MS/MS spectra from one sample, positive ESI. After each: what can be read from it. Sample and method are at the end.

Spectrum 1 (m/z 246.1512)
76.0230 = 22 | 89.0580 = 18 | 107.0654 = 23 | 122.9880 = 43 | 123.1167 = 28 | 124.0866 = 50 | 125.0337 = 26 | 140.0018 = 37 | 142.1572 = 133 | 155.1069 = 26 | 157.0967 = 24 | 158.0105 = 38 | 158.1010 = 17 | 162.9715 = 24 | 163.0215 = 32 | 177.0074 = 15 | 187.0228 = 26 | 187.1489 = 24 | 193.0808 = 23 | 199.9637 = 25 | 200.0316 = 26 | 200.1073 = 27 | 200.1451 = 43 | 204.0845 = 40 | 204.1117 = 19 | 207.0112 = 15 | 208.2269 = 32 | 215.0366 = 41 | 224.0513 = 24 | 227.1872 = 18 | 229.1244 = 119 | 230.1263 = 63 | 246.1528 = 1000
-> Precursor loses NH3 to 229.1244, CH2O2 to 200.1451. By mass alone: 142.1572 C9H20N+, 123.1167 C9H15+, 89.0580 C4H9O2+. No formula scored well. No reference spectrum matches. RT 6.1 min.

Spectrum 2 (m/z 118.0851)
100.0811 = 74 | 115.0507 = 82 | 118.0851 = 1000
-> Best ion formula, uncertain: C5H12NO2+. This scan alone may not settle the call. RT 6.3 min.

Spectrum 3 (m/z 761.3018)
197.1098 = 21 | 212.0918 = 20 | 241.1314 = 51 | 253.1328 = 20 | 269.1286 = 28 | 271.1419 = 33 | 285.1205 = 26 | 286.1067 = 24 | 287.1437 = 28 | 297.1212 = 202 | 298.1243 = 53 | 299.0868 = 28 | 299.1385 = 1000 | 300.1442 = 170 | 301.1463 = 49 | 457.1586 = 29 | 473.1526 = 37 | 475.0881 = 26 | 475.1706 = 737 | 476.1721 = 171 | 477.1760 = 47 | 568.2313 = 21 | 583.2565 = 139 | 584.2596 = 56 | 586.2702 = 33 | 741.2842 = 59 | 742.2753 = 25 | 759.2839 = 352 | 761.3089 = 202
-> Best ion formula, uncertain: C39H45N4O12+. RT 6.3 min.
Structure candidates for C39H44N4O12 [M+H]+, most likely first: Bilirubin glucuronide, C=CC1=C(C)C(=Cc2[nH]c(Cc3[nH]c(C=C4NC(=O)C(C)=C4C=C)c(C)c3CCC(=O)O)c(CCC(=O)OC3OC(C(=O)O)C(O)C(O)C3O)c2C)NC1=O, p=0.30; mono(glucosyluronic acid)bilirubin, C=CC1=C(C)C(=Cc2[nH]c(Cc3[nH]c(C=C4NC(=O)C(C)=C4C=C)c(C)c3CCC(=O)OC3OC(C(=O)O)C(O)C(O)C3O)c(CCC(=O)O)c2C)NC1=O, p=0.12; C=CC1=C(C)C(=Cc2[nH]c(Cc3[nH]c(C=C4NC(=O)C(C)=C4C=C)c(C)c3CCC(=O)O)c(CCC(=O)OC3C(O)OC(C(=O)O)C(O)C3O)c2C)NC1=O, p=0.08; none of these, p=0.50
Peak assignments: 299.1385 = C17H19N2O3+; 297.1212 = C17H17N2O3+; 241.1314 = C15H17N2O+

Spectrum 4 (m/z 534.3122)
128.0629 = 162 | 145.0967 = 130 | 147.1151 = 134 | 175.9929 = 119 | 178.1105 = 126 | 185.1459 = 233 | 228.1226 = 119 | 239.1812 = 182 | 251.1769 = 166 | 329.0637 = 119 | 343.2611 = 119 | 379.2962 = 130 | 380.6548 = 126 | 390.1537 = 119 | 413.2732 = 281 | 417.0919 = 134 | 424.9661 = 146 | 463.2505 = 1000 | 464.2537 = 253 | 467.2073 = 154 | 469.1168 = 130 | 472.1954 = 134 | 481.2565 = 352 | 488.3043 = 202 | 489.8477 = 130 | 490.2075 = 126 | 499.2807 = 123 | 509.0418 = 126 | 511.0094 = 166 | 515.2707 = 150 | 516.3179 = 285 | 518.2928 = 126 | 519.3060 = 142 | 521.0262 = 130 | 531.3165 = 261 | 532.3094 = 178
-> Best ion formula, uncertain: C26H48NO8S+. Another ion of the same compound would help confirm this. RT 6.4 min.

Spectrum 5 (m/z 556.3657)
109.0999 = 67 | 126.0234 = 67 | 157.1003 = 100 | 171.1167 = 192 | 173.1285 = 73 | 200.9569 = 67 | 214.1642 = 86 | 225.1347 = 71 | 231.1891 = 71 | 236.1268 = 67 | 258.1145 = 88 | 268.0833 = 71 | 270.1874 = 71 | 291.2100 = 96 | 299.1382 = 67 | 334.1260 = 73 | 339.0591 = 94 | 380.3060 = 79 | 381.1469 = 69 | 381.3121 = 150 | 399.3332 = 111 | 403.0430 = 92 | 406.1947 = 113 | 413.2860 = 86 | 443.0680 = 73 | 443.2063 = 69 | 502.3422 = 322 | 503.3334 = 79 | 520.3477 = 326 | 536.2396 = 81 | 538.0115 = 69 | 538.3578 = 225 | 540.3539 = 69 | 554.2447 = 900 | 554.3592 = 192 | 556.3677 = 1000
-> By mass alone: 171.1167 C13H15+, 157.1003 C12H13+, 109.0999 C8H13+. No formula scored well. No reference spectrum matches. RT 6.1 min.

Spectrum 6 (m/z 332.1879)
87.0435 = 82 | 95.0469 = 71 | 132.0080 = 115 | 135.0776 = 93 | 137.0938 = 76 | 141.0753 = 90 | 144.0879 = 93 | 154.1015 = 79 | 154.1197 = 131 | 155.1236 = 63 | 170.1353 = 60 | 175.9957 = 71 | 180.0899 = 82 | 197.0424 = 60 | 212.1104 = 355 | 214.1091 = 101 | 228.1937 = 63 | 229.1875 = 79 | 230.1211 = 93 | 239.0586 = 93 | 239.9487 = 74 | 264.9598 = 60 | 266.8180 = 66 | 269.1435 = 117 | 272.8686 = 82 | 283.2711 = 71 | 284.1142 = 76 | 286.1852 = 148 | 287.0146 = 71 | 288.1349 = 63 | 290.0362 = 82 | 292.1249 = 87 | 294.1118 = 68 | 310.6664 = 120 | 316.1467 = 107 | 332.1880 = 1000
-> Precursor loses C6H10O5 to 170.1353. By mass alone: 87.0435 C4H7O2+. No formula scored well. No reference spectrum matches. RT 6.3 min.

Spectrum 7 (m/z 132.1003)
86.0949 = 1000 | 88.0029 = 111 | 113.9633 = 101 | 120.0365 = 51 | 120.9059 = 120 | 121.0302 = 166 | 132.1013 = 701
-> Precursor loses CH2O2 to 86.0949. By mass alone: 86.0949 C5H12N+. Often a marker: 86.0949 (leucine or isoleucine immonium); isomers are possible. No formula scored well. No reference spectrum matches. RT 6.3 min.

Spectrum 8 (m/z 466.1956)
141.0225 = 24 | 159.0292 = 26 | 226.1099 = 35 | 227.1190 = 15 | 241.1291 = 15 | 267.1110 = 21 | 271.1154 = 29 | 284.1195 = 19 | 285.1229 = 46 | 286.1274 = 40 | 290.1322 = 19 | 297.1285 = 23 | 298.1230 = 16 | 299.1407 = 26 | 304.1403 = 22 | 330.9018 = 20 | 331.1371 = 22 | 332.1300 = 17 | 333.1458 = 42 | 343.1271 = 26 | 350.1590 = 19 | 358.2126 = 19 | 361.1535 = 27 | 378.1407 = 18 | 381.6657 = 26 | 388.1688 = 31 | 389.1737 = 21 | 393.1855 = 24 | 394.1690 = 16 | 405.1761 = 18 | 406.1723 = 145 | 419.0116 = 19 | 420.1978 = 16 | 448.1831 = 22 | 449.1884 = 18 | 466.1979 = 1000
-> Best ion formula, uncertain: C25H28N3O6+. RT 6.2 min.
Structure candidates for C25H27N3O6 [M+H]+, most likely first: Uroerythrin, C=CC1=C(C)C(=O)N=C1C=c1[nH]c(=Cc2[nH]c(O)c(C)c2CCC(=O)O)c(CCC(=O)O)c1C, p=0.14; C=CC1=C(C)C(=O)NC1=Cc1[nH]c(C=C2NC(=O)C(C)=C2CCC(=O)O)c(CCC(=O)O)c1C, p=0.05; C=CC1=C(C)C(=Cc2[nH]c(C=C3NC(=O)C(C)=C3CCC(=O)O)c(CCC(=O)O)c2C)NC1=O, p=0.05; C=CC1=C(C)C(C=c2[nH]c(=Cc3[nH]c(O)c(C)c3CCC(=O)O)c(CCC(=O)O)c2C)=NC1=O, p=0.05; C=Cc1c(C=c2[nH]c(=CC3=NC(=O)C(C)=C3CCC(=O)O)c(CCC(=O)O)c2C)[nH]c(O)c1C, p=0.03; none of these, p=0.68
Peak assignments: 466.1979 = C25H28N3O6+ precursor; 449.1884 = C25H27N3O5+•; 448.1831 = C25H26N3O5+ loss of H2O; 406.1723 = C23H24N3O4+ loss of C2H4O2; 405.1761 = C24H25N2O4+ loss of CH3NO2; 378.1407 = C21H20N3O4+ loss of C4H8O2; 361.1535 = C22H21N2O3+; 350.1590 = C18H24NO6+; 343.1271 = C18H19N2O5+; 333.1458 = C22H21O3+; 332.1300 = C24H16N2+•; 331.1371 = C18H21NO5+•; 299.1407 = C22H19O+; 297.1285 = C13H19N3O5+•; 290.1322 = C11H20N3O6+; 286.1274 = C13H20NO6+; 285.1229 = C16H17N2O3+; 284.1195 = C21H16O+•; 271.1154 = C13H19O6+; 267.1110 = C16H15N2O2+; 241.1291 = C12H19NO4+•; 226.1099 = C14H14N2O+•

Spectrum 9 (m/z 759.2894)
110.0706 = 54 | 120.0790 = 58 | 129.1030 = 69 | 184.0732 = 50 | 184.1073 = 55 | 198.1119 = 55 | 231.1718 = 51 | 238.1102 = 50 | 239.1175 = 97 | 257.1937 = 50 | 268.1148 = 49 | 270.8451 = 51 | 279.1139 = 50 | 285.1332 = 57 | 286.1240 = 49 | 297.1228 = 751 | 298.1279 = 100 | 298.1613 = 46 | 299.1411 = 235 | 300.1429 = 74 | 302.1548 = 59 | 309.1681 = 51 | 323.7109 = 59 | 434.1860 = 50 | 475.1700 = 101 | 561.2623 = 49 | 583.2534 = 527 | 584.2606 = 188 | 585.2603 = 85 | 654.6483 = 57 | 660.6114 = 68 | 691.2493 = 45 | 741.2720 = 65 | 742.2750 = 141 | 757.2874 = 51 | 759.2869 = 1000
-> Precursor loses C6H8O6 to 583.2534. Candidate ion formulas, none certain: C42H44N2NaO10+, score 0.24. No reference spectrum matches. RT 6.2 min.

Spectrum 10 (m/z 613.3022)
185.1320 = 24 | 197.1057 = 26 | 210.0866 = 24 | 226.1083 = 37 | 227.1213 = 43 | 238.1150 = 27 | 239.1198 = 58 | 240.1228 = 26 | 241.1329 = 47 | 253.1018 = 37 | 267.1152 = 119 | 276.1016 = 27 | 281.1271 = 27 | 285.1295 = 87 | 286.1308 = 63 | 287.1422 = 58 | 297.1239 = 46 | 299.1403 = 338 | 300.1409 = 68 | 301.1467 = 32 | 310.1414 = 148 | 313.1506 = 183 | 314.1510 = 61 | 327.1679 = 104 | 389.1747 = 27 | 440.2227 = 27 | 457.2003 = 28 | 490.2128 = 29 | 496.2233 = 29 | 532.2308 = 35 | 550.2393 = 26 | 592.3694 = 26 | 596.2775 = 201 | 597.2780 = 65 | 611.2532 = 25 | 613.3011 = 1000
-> Ion C35H41N4O6+, likely [M+H]+ of C35H40N4O6; structure open. RT 6.3 min.
Structure candidates for C35H40N4O6 [M+H]+, most likely first: C=CC1=C(C)C(=Cc2[nH]c(Cc3[nH]c(C=C4NC(=O)C(C)=C4C=C)c(C)c3CCC(=O)OC)c(CCC(=O)OC)c2C)NC1=O, p=0.32; C=CC1=C(C)C(=C(C)c2[nH]c(C(C)c3[nH]c(C=C4NC(=O)C(C)=C4C=C)c(C)c3CCC(=O)O)c(CCC(=O)O)c2C)NC1=O, p=0.15; C=CC1=C(C)C(=O)NC1=Cc1[nH]c(Cc2[nH]c(C=C3NC(=O)C(C)=C3C=C)c(C)c2CC(C)C(=O)O)c(CC(C)C(=O)O)c1C, p=0.08; C=CC1=C(C)C(=O)NC1=Cc1[nH]c(Cc2[nH]c(C=C3NC(=O)C(C)=C3C=C)c(C)c2CCC(=O)OC)c(CCC(=O)OC)c1C, p=0.04; C=CC1=C(C)C(=Cc2[nH]c(Cc3[nH]c(C=C4NC(=O)C(C=C)=C4C)c(C)c3CCC(=O)OC)c(CCC(=O)OC)c2C)NC1=O, p=0.04; none of these, p=0.37
Peak assignments: 613.3011 = C35H41N4O6+ precursor; 327.1679 = C19H23N2O3+; 310.1414 = C19H20NO3+; 299.1403 = C22H19O+; 287.1422 = C21H19O+; 286.1308 = C19H16N3+; 281.1271 = C17H17N2O2+; 276.1016 = C18H14NO2+; 267.1152 = C21H15+; 241.1329 = C15H17N2O+; 227.1213 = C7H19N2O6+; 226.1083 = C14H14N2O+•; 210.0866 = C9H12N3O3+; 197.1057 = C13H13N2+; 185.1320 = C14H17+

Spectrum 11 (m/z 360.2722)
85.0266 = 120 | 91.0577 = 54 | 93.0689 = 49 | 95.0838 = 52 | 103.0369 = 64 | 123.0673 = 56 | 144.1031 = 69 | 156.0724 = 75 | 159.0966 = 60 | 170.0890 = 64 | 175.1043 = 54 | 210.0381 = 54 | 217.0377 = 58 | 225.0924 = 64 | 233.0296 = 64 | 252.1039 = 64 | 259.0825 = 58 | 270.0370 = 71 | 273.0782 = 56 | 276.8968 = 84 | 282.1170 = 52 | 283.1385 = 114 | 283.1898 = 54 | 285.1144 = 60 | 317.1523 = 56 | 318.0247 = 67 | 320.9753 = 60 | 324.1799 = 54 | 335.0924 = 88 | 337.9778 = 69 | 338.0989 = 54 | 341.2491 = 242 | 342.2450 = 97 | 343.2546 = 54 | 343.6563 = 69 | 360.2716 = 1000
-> Composition C19H38NO5+; not identified further. This scan alone may not settle the call. RT 6.4 min.

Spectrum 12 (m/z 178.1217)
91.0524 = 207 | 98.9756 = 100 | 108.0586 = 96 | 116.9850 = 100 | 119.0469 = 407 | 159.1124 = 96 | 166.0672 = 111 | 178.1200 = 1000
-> Composition C11H16NO+; not identified further. This scan alone may not settle the call. RT 6.1 min.

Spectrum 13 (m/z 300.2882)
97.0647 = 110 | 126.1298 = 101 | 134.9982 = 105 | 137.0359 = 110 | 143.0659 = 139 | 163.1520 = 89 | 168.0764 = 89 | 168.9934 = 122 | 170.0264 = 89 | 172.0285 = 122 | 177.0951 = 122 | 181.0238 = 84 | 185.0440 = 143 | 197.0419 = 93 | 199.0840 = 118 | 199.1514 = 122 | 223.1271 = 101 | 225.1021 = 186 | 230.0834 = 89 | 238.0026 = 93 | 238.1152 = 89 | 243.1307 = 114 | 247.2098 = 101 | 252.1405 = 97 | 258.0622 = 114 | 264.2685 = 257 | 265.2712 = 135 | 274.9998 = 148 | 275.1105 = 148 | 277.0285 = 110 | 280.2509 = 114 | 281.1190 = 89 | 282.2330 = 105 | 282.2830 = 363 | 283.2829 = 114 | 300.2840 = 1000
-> By mass alone: 97.0647 C6H9O+. No formula scored well. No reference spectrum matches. RT 6.2 min.

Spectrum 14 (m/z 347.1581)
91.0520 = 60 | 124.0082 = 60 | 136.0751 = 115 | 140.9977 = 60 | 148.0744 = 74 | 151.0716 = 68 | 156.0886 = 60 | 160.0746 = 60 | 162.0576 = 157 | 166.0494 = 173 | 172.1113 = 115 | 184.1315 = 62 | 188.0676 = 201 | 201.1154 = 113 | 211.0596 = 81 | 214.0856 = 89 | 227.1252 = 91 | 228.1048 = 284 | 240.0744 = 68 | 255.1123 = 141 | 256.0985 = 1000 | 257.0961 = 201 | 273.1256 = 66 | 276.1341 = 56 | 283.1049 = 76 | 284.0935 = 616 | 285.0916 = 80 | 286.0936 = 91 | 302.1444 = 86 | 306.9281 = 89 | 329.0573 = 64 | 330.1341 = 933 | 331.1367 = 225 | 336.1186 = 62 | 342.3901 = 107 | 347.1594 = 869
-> Best ion formula, uncertain: C18H23N2O5+. This scan alone may not settle the call. RT 6.3 min.

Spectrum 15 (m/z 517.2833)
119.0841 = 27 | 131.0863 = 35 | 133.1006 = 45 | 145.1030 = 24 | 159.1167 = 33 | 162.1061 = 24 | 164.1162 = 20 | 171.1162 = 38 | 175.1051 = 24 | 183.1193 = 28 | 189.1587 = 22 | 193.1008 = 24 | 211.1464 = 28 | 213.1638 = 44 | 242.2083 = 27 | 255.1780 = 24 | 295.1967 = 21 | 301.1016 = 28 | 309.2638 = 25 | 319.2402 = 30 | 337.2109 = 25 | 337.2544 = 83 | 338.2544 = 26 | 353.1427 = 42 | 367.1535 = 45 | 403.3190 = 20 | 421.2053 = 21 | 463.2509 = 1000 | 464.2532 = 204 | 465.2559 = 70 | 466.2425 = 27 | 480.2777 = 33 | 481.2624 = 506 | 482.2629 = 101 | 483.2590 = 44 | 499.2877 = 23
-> Tentatively CC(CCC(=O)OCCS(=O)(=O)O)C1CCC2C3C(O)CC4CC(O)CCC4(C)C3CC(O)C12C (C26H44O8S, [M+H]+). RT 6.4 min.
Structure candidates for C26H44O8S [M+H]+, most likely first: CC(CCC(=O)OCCS(=O)(=O)O)C1CCC2C3C(O)CC4CC(O)CCC4(C)C3CC(O)C12C, p=0.61; none of these, p=0.39
Peak assignments: 463.2509 = C26H39O5S+ loss of 3 H2O; 213.1638 = C16H21+; 133.1006 = C10H13+

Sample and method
Source: Mus musculus
Mass spectrometer: maXis
Health: autism spectrum disorder model
Project: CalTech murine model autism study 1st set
